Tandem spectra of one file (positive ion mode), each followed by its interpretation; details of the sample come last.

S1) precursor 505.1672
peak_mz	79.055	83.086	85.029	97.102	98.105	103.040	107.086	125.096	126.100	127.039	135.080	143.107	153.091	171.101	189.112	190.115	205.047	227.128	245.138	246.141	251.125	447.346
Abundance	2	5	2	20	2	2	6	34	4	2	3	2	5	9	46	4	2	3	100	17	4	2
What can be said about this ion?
A weak lead: LPI 9:1;O2, C18H33O14P, [M+H]+. Estimated probability 0.66. Eluted at 118 s.
Peak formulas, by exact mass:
  245.138 C12H21O5+
  189.112 C9H17O4+
  171.101 C9H15O3+
  107.086 C8H11+
  97.102 C7H13+
  83.086 C6H11+

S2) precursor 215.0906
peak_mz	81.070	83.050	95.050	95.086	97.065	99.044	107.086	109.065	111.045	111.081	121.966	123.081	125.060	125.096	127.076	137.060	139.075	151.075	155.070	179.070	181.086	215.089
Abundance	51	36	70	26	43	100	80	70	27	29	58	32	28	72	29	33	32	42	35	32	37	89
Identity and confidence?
Mass differences fit 2 H2O to 179.070, C2H4O2 to 155.070, CH2O2 + H2O to 151.075, C5H8O4 to 83.050. By mass alone: 155.070 C8H11O3+, 127.076 C7H11O2+, 125.060 C7H9O2+, 111.081 C7H11O+, 111.045 C6H7O2+, 109.065 C7H9O+, 107.086 C8H11+, 99.044 C5H7O2+, 97.065 C6H9O+, 95.086 C7H11+, 95.050 C6H7O+, 83.050 C5H7O+, 81.070 C6H9+. Eluted at 42 s.

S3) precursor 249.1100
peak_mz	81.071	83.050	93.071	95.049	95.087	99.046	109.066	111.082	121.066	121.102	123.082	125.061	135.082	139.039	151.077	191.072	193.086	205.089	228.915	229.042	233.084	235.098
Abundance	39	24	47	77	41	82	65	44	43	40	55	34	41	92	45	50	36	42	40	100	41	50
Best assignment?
By mass alone: 139.039 C7H7O3+, 95.049 C6H7O+. Eluted at 81 s.

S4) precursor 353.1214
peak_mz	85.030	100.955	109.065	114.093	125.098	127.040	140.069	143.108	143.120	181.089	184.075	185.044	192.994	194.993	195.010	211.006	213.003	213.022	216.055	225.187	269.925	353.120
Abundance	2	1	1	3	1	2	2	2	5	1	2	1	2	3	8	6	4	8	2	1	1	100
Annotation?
Best ion formula, uncertain: C15H22NaO8+. A better scan would help confirm this. Eluted at 64 s.

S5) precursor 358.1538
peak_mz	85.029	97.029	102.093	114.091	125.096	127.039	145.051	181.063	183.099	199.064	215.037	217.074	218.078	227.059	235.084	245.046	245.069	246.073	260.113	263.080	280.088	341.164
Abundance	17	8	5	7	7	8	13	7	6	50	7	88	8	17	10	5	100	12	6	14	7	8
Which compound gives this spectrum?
By mass alone: 127.039 C6H7O3+, 114.091 C6H12NO+, 97.029 C5H5O2+, 85.029 C4H5O2+. Eluted at 61 s.

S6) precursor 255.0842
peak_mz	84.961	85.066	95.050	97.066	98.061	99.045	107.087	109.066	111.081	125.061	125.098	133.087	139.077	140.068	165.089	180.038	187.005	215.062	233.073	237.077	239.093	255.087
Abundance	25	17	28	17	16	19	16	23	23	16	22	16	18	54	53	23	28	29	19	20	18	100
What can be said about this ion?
Best ion formula, uncertain: C10H16NaO6+. Another ion of the same compound would help confirm this. Eluted at 41 s.

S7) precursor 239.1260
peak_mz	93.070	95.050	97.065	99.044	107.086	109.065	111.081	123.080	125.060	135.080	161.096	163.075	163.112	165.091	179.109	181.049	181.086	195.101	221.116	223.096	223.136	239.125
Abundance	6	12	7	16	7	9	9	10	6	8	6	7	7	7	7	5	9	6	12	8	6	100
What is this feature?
Best ion formula, uncertain: C11H20NaO4+. A better scan would help confirm this. Estimated probability 0.57. Eluted at 108 s.
Peak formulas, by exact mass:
  239.125 precursor
  165.091 C10H13O2+ (loss of CH7NaO2)
  163.112 C11H15O+ (loss of H5NaO3)
  161.096 C11H13O+ (loss of H7NaO3)
  125.060 C7H9O2+
  111.081 C7H11O+
  109.065 C7H9O+
  107.086 C8H11+
  99.044 C5H7O2+
  97.065 C6H9O+
  95.050 C6H7O+
  93.070 C7H9+

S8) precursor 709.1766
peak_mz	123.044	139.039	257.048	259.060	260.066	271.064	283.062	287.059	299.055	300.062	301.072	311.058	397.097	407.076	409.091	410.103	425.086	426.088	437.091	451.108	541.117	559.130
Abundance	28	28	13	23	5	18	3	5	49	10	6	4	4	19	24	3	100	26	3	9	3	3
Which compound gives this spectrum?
Tentatively Epicatechin-(2alpha->7,4alpha->8)-epicatechin 3-arabinoside, Oc1cc(O)c2c(c1)OC1(c3ccc(O)c(O)c3)Oc3cc(O)c4c(c3C2C1OC1OCC(O)C(O)C1O)OC(c1ccc(O)c(O)c1)C(O)C4 or a related isomer (C35H32O16, [M+H]+). Likely class: Flavonoids. Estimated probability 0.52. Eluted at 66 s.
Ranked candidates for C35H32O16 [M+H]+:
  Epicatechin-(2alpha->7,4alpha->8)-epicatechin 3-arabinoside, Oc1cc(O)c2c(c1)OC1(c3ccc(O)c(O)c3)Oc3cc(O)c4c(c3C2C1OC1OCC(O)C(O)C1O)OC(c1ccc(O)c(O)c1)C(O)C4 41%
  Oc1cc(O)c2c(c1)OC1(c3ccc(O)c(O)c3)Oc3cc(O)c4c(c3C2C1O)OC(c1ccc(O)c(O)c1)C(OC1OCC(O)C(O)C1O)C4 (in silico) 6%
  none of these 53%
Peak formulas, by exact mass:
  451.108 C17H23O14+
  425.086 C22H17O9+
  409.091 C22H17O8+
  407.076 C22H15O8+
  397.097 C14H21O13+
  300.062 C16H12O6+•
  299.055 C16H11O6+
  259.060 C14H11O5+
  139.039 C7H7O3+
  123.044 C7H7O2+

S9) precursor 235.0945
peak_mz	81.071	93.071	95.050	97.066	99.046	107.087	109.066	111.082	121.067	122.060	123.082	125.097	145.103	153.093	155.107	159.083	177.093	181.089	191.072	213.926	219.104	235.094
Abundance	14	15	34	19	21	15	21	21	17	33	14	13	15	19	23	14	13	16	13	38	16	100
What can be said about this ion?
Best ion formula, uncertain: C11H16NaO4+. Another ion of the same compound would help confirm this. Eluted at 83 s.

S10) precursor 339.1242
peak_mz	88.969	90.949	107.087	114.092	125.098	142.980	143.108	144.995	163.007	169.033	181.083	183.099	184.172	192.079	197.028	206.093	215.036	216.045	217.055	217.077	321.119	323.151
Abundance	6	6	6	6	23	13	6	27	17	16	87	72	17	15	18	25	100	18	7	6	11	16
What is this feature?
Likely iron adduct ion: FeC16H27O4+. A better scan would help confirm this. Estimated probability 0.79. Eluted at 60 s.

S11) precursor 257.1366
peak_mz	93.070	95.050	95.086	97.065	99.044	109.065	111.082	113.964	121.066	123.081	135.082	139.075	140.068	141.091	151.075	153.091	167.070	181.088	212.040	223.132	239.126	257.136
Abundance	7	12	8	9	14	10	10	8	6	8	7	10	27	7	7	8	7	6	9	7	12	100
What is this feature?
Mass differences fit H2O to 239.126. By mass alone: 141.091 C8H13O2+, 139.075 C8H11O2+, 95.086 C7H11+, 93.070 C7H9+. Eluted at 86 s.

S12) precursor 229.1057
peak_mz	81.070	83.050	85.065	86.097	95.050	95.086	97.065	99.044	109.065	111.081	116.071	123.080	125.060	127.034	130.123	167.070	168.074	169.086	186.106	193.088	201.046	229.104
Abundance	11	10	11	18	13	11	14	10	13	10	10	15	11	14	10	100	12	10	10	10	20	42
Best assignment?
By mass alone: 169.086 C9H13O3+, 125.060 C7H9O2+, 111.081 C7H11O+, 109.065 C7H9O+, 99.044 C5H7O2+, 97.065 C6H9O+, 95.086 C7H11+, 95.050 C6H7O+, 86.097 C5H12N+, 85.065 C5H9O+, 83.050 C5H7O+, 81.070 C6H9+. Eluted at 39 s.

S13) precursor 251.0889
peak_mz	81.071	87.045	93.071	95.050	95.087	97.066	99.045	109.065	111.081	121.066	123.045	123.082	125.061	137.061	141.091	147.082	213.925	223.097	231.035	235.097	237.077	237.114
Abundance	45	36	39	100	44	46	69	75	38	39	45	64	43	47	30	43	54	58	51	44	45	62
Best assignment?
Ion formula C11H16NaO5+; adduct and structure open. Another ion of the same compound would help confirm this. Eluted at 71 s.

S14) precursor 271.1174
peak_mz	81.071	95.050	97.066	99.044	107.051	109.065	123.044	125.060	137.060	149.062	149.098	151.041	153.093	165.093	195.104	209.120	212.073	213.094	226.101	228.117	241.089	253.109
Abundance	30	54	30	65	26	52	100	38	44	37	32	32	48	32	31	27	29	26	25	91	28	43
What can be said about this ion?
Mass differences fit C6H10O4 to 125.060, C6H10O5 to 109.065. By mass alone: 137.060 C8H9O2+, 125.060 C7H9O2+, 123.044 C7H7O2+, 109.065 C7H9O+, 99.044 C5H7O2+, 95.050 C6H7O+. Eluted at 90 s.

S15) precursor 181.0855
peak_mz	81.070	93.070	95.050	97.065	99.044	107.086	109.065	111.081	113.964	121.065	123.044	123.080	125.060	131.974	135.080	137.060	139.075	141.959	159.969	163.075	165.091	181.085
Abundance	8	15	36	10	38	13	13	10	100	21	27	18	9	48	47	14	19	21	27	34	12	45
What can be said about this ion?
Best ion formula, uncertain: C10H13O3+. Estimated probability 0.67. Eluted at 42 s.
Peak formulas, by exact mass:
  181.085 precursor
  163.075 C10H11O2+ (loss of H2O)
  139.075 C8H11O2+ (loss of C2H2O)
  137.060 C8H9O2+ (loss of C2H4O)
  125.060 C7H9O2+ (loss of C3H4O)
  123.044 C7H7O2+ (loss of C3H6O)
  121.065 C8H9O+ (loss of C2H4O2)
  111.081 C7H11O+ (loss of C3H2O2)
  109.065 C7H9O+ (loss of C3H4O2)
  107.086 C8H11+ (loss of C2H2O3)
  99.044 C5H7O2+ (loss of C5H6O)
  97.065 C6H9O+ (loss of C4H4O2)
  95.050 C6H7O+ (loss of C4H6O2)
  93.070 C7H9+ (loss of C3H4O3)
  81.070 C6H9+

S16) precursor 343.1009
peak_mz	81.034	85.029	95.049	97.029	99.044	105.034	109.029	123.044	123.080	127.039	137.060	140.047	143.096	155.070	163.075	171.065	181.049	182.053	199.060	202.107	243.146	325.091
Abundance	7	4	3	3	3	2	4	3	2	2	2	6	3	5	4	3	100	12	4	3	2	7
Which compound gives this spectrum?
Tentatively COc1cc(C(=O)OCC2OC(O)C(O)C(O)C2O)cc(OC)c1O or a related isomer (C15H20O10, [M+H-H2O]+). Likely class: Tannins. Estimated probability 0.57. Eluted at 124 s.
Ranked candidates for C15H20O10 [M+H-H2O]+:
  COc1cc(C(=O)OCC2OC(O)C(O)C(O)C2O)cc(OC)c1O 57%
  Benzoic acid + 1O, 2MeO, O-Hex, COc1cc(C(=O)OC2OC(CO)C(O)C(O)C2O)cc(OC)c1O 5%
  none of these 38%
Peak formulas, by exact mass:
  325.091 C15H17O8+ (loss of H2O)
  199.060 C9H11O5+
  181.049 C9H9O4+
  155.070 C8H11O3+
  85.029 C4H5O2+
  81.034 C5H5O+

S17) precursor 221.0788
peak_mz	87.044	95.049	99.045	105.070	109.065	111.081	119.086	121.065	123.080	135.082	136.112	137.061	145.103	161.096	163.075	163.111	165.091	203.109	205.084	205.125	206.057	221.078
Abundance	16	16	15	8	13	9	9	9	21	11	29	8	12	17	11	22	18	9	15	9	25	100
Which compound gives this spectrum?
Best ion formula, uncertain: C10H14NaO4+. Eluted at 112 s.

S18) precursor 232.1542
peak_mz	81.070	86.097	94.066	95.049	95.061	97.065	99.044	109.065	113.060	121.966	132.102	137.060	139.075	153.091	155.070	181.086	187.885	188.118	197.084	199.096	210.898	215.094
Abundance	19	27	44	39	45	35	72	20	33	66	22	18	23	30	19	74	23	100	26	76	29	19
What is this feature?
Best ion formula, uncertain: C11H22NO4+. Much of the strong signal is not assigned to this ion. Eluted at 43 s.

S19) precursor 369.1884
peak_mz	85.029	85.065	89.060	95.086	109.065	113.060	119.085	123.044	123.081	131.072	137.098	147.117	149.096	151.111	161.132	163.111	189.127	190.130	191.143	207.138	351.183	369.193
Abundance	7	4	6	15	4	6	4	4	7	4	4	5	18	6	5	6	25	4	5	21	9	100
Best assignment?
By mass alone: 161.132 C12H17+, 151.111 C10H15O+, 147.117 C11H15+, 123.044 C7H7O2+, 119.085 C9H11+, 113.060 C6H9O2+, 109.065 C7H9O+, 95.086 C7H11+, 89.060 C4H9O2+, 85.065 C5H9O+, 85.029 C4H5O2+. Eluted at 119 s.

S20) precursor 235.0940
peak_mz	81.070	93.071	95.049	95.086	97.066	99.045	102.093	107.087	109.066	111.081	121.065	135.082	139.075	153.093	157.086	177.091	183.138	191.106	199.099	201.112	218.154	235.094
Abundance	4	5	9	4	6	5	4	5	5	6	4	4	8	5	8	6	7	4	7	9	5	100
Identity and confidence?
Ion formula C11H16NaO4+; adduct and structure open. A better scan would help confirm this. Eluted at 104 s.

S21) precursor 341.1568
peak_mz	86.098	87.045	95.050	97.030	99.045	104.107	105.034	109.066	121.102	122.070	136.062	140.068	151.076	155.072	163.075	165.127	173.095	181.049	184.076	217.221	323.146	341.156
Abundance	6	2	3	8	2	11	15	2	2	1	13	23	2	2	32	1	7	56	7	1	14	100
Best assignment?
Mass differences fit H2O to 323.146. By mass alone: 136.062 C5H6N5+, 104.107 C5H14NO+. Eluted at 81 s.

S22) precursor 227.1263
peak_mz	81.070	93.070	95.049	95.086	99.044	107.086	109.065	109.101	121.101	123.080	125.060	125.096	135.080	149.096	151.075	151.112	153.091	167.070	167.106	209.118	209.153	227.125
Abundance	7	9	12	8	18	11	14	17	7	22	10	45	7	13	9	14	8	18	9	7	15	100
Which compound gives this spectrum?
Mass differences fit C2H4O2 to 167.106. By mass alone: 151.112 C10H15O+, 125.060 C7H9O2+, 109.101 C8H13+, 109.065 C7H9O+, 107.086 C8H11+, 99.044 C5H7O2+, 95.086 C7H11+, 95.049 C6H7O+, 93.070 C7H9+, 81.070 C6H9+. Eluted at 99 s.

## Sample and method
Listed for the study as a whole: Homo sapiens, environmental samples
MS platform: Orbitrap (Q-Exactive)
Study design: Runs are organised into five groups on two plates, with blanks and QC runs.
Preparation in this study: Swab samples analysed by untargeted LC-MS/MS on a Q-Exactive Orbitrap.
Material: swab
